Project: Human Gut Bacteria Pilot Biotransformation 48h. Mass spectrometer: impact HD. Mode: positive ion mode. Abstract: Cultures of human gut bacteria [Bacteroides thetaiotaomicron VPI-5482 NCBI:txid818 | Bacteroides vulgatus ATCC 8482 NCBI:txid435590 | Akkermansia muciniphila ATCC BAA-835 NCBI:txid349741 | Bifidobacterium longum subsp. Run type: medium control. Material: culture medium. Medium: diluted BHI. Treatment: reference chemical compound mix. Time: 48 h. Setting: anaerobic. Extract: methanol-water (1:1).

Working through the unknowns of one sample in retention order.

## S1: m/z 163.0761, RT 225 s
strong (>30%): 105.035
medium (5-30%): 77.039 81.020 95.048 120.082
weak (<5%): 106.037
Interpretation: Composition C10H11O2+; not identified further. A better scan would help confirm this. Much of the strong signal is not assigned to this ion.

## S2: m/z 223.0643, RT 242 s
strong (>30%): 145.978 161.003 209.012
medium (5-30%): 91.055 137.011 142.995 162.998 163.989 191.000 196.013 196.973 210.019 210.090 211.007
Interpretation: Likely iron adduct ion: FeC8H18NONa+. A better scan would help confirm this. Estimated probability 0.77.

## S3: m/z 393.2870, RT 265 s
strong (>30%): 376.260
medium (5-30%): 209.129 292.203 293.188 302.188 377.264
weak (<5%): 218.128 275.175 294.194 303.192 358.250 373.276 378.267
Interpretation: Tentatively CC(C)(C)C(=O)Nc1cc(NC(=O)C(C)(C)C)cc(NC(=O)C(C)(C)C)c1 (C21H33N3O3, [M+NH4]+). Likely class: Benzene and substituted derivatives. Estimated probability 0.67.
Assigned peaks: 209.129 C11H17N2O2+; 292.203 C16H26N3O2+; 376.260 C21H34N3O3+
Ranked candidates for C21H33N3O3 [M+NH4]+: 0.67 CC(C)(C)C(=O)Nc1cc(NC(=O)C(C)(C)C)cc(NC(=O)C(C)(C)C)c1; 0.05 N-[3,5-bis(2-methylbutanoylamino)phenyl]-2-methylbutanamide, CCC(C)C(=O)Nc1cc(NC(=O)C(C)CC)cc(NC(=O)C(C)CC)c1; 0.28 not listed
